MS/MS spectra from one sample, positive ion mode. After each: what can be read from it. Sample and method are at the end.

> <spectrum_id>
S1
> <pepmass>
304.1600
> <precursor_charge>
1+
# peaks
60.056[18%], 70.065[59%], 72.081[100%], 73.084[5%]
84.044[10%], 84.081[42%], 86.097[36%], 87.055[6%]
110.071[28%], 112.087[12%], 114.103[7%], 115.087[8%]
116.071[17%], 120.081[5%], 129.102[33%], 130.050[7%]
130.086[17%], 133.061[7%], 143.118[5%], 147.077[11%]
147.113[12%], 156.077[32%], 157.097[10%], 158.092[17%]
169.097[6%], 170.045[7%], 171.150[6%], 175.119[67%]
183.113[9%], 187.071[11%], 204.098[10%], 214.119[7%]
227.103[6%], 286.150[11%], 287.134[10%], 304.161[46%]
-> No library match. No confident formula. Precursor loses NH3 to 287.134, H2O to 286.150. Low-mass fragments fit 169.097 C8H13N2O2+, 158.092 C6H12N3O2+, 157.097 C7H13N2O2+, 156.077 C6H10N3O2+, 147.113 C6H15N2O2+, 147.077 C5H11N2O3+, 143.118 C7H15N2O+, 115.087 C5H11N2O+, 114.103 C5H12N3+, 112.087 C5H10N3+, 110.071 C5H8N3+, 87.055 C3H7N2O+, 86.097 C5H12N+, 84.081 C5H10N+, 84.044 C4H6NO+, 72.081 C4H10N+, 70.065 C4H8N+. Elutes at 18 s.

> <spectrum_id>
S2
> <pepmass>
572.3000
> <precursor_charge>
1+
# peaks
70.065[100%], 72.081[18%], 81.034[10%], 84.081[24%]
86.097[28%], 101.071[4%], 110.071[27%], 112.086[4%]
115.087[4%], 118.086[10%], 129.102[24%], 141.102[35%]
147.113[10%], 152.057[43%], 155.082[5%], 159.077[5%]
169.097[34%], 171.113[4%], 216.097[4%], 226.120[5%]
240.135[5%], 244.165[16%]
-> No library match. No confident formula. Low-mass fragments fit 169.097 C8H13N2O2+, 159.077 C6H11N2O3+, 147.113 C6H15N2O2+, 141.102 C7H13N2O+, 118.086 C5H12NO2+, 110.071 C5H8N3+, 86.097 C5H12N+, 84.081 C5H10N+, 81.034 C5H5O+, 72.081 C4H10N+, 70.065 C4H8N+. Elutes at 40 s.

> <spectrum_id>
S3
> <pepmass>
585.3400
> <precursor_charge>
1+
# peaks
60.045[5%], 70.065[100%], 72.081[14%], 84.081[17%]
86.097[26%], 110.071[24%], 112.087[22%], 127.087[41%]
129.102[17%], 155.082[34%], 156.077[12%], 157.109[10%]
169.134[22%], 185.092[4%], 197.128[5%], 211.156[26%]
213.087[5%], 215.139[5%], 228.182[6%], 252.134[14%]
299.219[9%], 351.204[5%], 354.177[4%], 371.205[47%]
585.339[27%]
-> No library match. Formula candidates: C30H45N6O6+, score 0.13. Low-mass fragments fit 169.134 C9H17N2O+, 157.109 C6H13N4O+, 156.077 C6H10N3O2+, 155.082 C7H11N2O2+, 127.087 C6H11N2O+, 112.087 C5H10N3+, 110.071 C5H8N3+, 86.097 C5H12N+, 84.081 C5H10N+, 72.081 C4H10N+, 70.065 C4H8N+, 60.045 C2H6NO+. Elutes at 44 s.

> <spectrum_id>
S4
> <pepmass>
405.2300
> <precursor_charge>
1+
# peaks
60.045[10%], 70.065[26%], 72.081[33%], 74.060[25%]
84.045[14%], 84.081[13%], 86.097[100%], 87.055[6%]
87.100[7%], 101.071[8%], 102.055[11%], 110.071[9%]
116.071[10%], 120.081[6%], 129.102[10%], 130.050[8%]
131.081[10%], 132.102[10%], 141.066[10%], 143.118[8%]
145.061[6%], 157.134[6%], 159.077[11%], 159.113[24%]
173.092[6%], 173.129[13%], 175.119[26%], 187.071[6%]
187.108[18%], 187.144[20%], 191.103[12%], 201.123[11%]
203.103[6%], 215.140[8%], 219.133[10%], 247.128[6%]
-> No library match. No confident formula. Low-mass fragments fit 173.129 C8H17N2O2+, 173.092 C7H13N2O3+, 159.113 C7H15N2O2+, 159.077 C6H11N2O3+, 157.134 C8H17N2O+, 145.061 C5H9N2O3+, 143.118 C7H15N2O+, 141.066 C6H9N2O2+, 132.102 C6H14NO2+, 131.081 C5H11N2O2+, 130.050 C5H8NO3+, 120.081 C8H10N+, 116.071 C5H10NO2+, 110.071 C5H8N3+, 102.055 C4H8NO2+, 101.071 C4H9N2O+, 87.055 C3H7N2O+, 86.097 C5H12N+, 84.081 C5H10N+, 84.045 C4H6NO+, 74.060 C3H8NO+, 72.081 C4H10N+, 70.065 C4H8N+, 60.045 C2H6NO+. Elutes at 46 s.

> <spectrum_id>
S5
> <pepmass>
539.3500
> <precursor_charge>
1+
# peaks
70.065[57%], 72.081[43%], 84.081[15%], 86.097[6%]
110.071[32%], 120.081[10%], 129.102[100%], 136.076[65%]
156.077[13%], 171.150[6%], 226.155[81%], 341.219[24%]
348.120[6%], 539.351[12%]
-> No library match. No confident formula. Low-mass fragments fit 171.150 C9H19N2O+, 156.077 C6H10N3O2+, 136.076 C8H10NO+, 120.081 C8H10N+, 110.071 C5H8N3+, 86.097 C5H12N+, 84.081 C5H10N+, 72.081 C4H10N+, 70.065 C4H8N+. Elutes at 47 s.

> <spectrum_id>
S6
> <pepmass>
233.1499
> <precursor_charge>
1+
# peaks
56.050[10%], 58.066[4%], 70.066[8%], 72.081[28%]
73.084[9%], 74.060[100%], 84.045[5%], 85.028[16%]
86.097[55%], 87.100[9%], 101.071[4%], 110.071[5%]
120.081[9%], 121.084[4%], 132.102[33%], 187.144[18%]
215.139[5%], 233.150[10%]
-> Ion C10H21N2O4+, likely [M+H]+ of C10H20N2O4; structure open. Class: Carboxylic acids and derivatives. Estimated probability 0.97. Elutes at 48 s.
Structure candidates for C10H20N2O4 [M+H]+, most likely first: Threonylleucine, CC(C)CC(NC(=O)C(N)C(C)O)C(=O)O 0.07 | Thr-Ile, CCC(C)C(NC(=O)C(N)C(C)O)C(=O)O 0.06 | none of these 0.87
Fragment ions: 56.050: C3H6N+ | 58.066: C3H8N+ | 70.066: C4H8N+ | 72.081: C4H10N+ | 74.060: C3H8NO+ | 84.045: C4H6NO+ | 85.028: C4H5O2+ | 86.097: C5H12N+ | 101.071: C4H9N2O+ | 120.081: C8H10N+ | 132.102: C6H14NO2+ | 187.144: C9H19N2O2+ (CH2O2 lost) | 215.139: C10H19N2O3+ (H2O lost) | 233.150: precursor

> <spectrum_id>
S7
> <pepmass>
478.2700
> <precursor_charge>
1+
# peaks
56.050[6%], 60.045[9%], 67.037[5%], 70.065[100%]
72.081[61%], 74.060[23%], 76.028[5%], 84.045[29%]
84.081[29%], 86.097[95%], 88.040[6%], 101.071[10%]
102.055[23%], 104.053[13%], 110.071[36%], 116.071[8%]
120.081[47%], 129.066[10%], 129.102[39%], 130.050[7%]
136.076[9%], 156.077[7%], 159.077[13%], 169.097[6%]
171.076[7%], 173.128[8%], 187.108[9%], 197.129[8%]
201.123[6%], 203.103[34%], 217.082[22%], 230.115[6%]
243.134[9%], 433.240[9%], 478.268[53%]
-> Ion C20H40N5O6S+, likely [M+H]+ of C20H39N5O6S; structure open. A better scan would help confirm this. Estimated probability 0.72. Elutes at 55 s.
Fragment ions: 56.050: C3H6N+ | 60.045: C2H6NO+ | 70.065: C4H8N+ | 72.081: C4H10N+ | 74.060: C3H8NO+ | 84.045: C4H6NO+ | 84.081: C5H10N+ | 86.097: C5H12N+ | 88.040: C3H6NO2+ | 101.071: C4H9N2O+ | 102.055: C4H8NO2+ | 104.053: C4H10NS+ | 110.071: C5H8N3+ | 116.071: C5H10NO2+ | 120.081: C8H10N+ | 129.066: C5H9N2O2+ | 130.050: C5H8NO3+ | 136.076: C8H10NO+ | 156.077: C6H10N3O2+ | 159.077: C6H11N2O3+ | 169.097: C8H13N2O2+ | 173.128: C8H17N2O2+ | 187.108: C8H15N2O3+ | 197.129: C10H17N2O2+ | 201.123: C9H17N2O3+ | 203.103: C8H15N2O4+ | 217.082: C8H13N2O5+ | 243.134: C11H19N2O4+ | 478.268: precursor

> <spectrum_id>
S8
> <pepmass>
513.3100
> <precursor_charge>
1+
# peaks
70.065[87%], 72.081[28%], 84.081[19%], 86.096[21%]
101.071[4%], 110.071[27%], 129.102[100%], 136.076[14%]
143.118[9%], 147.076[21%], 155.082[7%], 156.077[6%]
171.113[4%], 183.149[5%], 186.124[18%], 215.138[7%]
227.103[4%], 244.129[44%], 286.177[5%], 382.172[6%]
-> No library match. Formula candidates: C25H45N4O5S+, score 0.12. Low-mass fragments fit 156.077 C6H10N3O2+, 155.082 C7H11N2O2+, 147.076 C5H11N2O3+, 143.118 C7H15N2O+, 136.076 C8H10NO+, 110.071 C5H8N3+, 86.096 C5H12N+, 84.081 C5H10N+, 72.081 C4H10N+, 70.065 C4H8N+. Elutes at 71 s.

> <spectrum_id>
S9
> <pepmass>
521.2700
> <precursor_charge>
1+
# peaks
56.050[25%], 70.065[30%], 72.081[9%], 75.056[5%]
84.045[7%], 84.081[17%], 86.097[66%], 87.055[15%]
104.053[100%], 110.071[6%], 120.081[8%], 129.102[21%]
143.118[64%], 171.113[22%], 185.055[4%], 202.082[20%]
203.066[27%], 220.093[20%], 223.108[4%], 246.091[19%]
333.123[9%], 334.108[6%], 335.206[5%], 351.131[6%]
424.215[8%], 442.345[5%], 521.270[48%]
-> Ion formula probably C22H38N6NaO7+. This ion alone may not settle the call. Estimated probability 0.80. Elutes at 82 s.
Fragment ions: 56.050: C3H6N+ | 70.065: C4H8N+ | 72.081: C4H10N+ | 75.056: C2H7N2O+ | 84.045: C4H6NO+ | 84.081: C5H10N+ | 86.097: C5H12N+ | 87.055: C3H7N2O+ | 110.071: C5H8N3+ | 120.081: C8H10N+ | 143.118: C7H15N2O+ | 171.113: C8H15N2O2+ | 202.082: C7H12N3O4+ | 220.093: C7H14N3O5+ | 223.108: C11H15N2O3+ | 246.091: C17H12NO+ | 521.270: precursor

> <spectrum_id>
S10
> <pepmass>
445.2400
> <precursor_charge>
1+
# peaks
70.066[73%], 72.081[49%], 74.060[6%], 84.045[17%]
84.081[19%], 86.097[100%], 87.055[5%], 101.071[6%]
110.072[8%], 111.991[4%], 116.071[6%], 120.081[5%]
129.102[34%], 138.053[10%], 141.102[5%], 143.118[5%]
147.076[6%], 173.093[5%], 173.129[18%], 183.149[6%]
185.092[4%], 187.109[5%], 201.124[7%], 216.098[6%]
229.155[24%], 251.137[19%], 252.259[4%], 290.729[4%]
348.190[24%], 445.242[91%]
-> Ion formula probably C21H34N4NaO5+. This ion alone may not settle the call. Estimated probability 0.67. Elutes at 91 s.
Fragment ions: 70.066: C4H8N+ | 72.081: C4H10N+ | 74.060: C3H8NO+ | 84.045: C4H6NO+ | 84.081: C5H10N+ | 86.097: C5H12N+ | 87.055: C3H7N2O+ | 101.071: C4H9N2O+ | 110.072: C5H8N3+ | 116.071: C5H10NO2+ | 120.081: C8H10N+ | 138.053: C5H9NNaO2+ | 141.102: C7H13N2O+ | 143.118: C7H15N2O+ | 147.076: C5H11N2O3+ | 173.129: C8H17N2O2+ | 183.149: C10H19N2O+ | 185.092: C8H13N2O3+ | 187.109: C8H15N2O3+ | 201.124: C9H17N2O3+ | 216.098: C8H14N3O4+ | 229.155: C11H21N2O3+ | 251.137: C11H20N2NaO3+ | 348.190: C16H27N3NaO4+ (C5H7NO lost) | 445.242: precursor

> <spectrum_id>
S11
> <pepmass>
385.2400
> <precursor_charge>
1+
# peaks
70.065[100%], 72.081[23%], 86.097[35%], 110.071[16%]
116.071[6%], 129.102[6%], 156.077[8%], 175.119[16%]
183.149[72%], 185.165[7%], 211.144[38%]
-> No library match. No confident formula. Low-mass fragments fit 156.077 C6H10N3O2+, 116.071 C5H10NO2+, 110.071 C5H8N3+, 86.097 C5H12N+, 72.081 C4H10N+, 70.065 C4H8N+. Elutes at 92 s.

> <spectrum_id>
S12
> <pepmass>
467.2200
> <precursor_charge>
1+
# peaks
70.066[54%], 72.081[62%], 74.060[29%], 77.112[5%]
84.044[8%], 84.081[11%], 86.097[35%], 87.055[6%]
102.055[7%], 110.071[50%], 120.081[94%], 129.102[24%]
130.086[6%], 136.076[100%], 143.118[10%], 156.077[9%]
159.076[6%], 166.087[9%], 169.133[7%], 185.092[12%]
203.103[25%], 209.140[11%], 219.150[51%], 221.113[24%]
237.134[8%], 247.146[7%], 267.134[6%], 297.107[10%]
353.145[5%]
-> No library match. No confident formula. Low-mass fragments fit 166.087 C9H12NO2+, 159.076 C6H11N2O3+, 156.077 C6H10N3O2+, 143.118 C7H15N2O+, 136.076 C8H10NO+, 120.081 C8H10N+, 110.071 C5H8N3+, 102.055 C4H8NO2+, 87.055 C3H7N2O+, 86.097 C5H12N+, 84.081 C5H10N+, 84.044 C4H6NO+, 74.060 C3H8NO+, 72.081 C4H10N+, 70.066 C4H8N+. Elutes at 95 s.

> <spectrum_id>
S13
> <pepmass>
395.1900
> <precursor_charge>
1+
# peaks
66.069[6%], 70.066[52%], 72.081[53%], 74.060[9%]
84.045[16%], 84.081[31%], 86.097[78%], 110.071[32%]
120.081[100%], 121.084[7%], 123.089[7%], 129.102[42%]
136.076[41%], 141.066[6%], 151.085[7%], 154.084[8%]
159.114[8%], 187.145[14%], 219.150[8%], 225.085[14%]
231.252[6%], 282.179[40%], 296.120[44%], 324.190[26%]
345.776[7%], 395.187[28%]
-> Ion C16H28N4NaO6+, likely [2M+Na]+ of C8H14N2O3; structure open. This ion alone may not settle the call. Estimated probability 0.72. Elutes at 107 s.
Fragment ions: 70.066: C4H8N+ | 72.081: C4H10N+ | 74.060: C3H8NO+ | 84.045: C4H6NO+ | 84.081: C5H10N+ | 86.097: C5H12N+ | 110.071: C5H8N3+ | 120.081: C8H10N+ | 123.089: C5H12N2Na+ | 136.076: C8H10NO+ | 141.066: C6H9N2O2+ | 151.085: C6H12N2NaO+ | 154.084: C6H13NNaO2+ | 159.114: C7H15N2O2+ | 187.145: C9H19N2O2+ | 219.150: C13H19N2O+ | 225.085: C8H14N2NaO4+ | 282.179: C12H25N3NaO3+ | 324.190: C14H27N3NaO4+ (C2HNO2 lost) | 395.187: precursor

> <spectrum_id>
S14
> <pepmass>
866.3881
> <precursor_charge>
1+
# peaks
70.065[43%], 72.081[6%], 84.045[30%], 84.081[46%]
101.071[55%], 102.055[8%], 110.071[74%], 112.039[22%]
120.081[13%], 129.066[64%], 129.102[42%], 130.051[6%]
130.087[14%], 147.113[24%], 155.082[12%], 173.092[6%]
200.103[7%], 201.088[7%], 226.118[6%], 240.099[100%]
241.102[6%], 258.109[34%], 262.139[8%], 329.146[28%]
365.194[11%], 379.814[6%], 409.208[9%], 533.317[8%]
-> Ion formula probably C37H56N9O15+. Estimated probability 0.54. Elutes at 125 s.
Structure candidates for C37H55N9O15 [M+H]+, most likely first: CC(=O)NC(CO)C(=O)NC(CCC(N)=O)C(=O)NC(C)C(=O)NC(CCC(=O)O)C(=O)NC(Cc1ccccc1)C(=O)NC(CC(=O)O)C(=O)NC(CCCCN)C(=O)O (in silico) 0.11 | none of these 0.89
Fragment ions: 70.065: C4H8N+ | 72.081: C4H10N+ | 84.045: C4H6NO+ | 84.081: C5H10N+ | 101.071: C4H9N2O+ | 102.055: C4H8NO2+ | 110.071: C5H8N3+ | 112.039: C5H6NO2+ | 120.081: C8H10N+ | 129.066: C5H9N2O2+ | 130.051: C5H8NO3+ | 130.087: C6H12NO2+ | 147.113: C6H15N2O2+ | 155.082: C7H11N2O2+ | 173.092: C7H13N2O3+ | 200.103: C8H14N3O3+ | 226.118: C10H16N3O3+ | 365.194: C16H25N6O4+

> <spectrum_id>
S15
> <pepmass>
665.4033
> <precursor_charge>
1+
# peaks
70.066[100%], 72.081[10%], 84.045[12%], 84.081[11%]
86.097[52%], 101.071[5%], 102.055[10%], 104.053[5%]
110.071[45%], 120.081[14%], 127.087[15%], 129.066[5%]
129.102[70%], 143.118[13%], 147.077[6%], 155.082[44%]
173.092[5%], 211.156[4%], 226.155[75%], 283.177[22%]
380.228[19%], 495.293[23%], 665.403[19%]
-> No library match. No confident formula. Low-mass fragments fit 155.082 C7H11N2O2+, 147.077 C5H11N2O3+, 143.118 C7H15N2O+, 129.066 C5H9N2O2+, 127.087 C6H11N2O+, 120.081 C8H10N+, 110.071 C5H8N3+, 102.055 C4H8NO2+, 86.097 C5H12N+, 84.081 C5H10N+, 84.045 C4H6NO+, 72.081 C4H10N+, 70.066 C4H8N+. Elutes at 131 s.

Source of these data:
Sample origin: Mus musculus
Instrument: Q Exactive
Study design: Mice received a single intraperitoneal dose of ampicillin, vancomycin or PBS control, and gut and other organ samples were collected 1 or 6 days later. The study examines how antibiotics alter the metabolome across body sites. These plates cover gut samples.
Extract: methanol-water (1:1)
Method: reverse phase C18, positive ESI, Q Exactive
Material: jejunum
Title: ABX 3D Mouse Plates 1-16
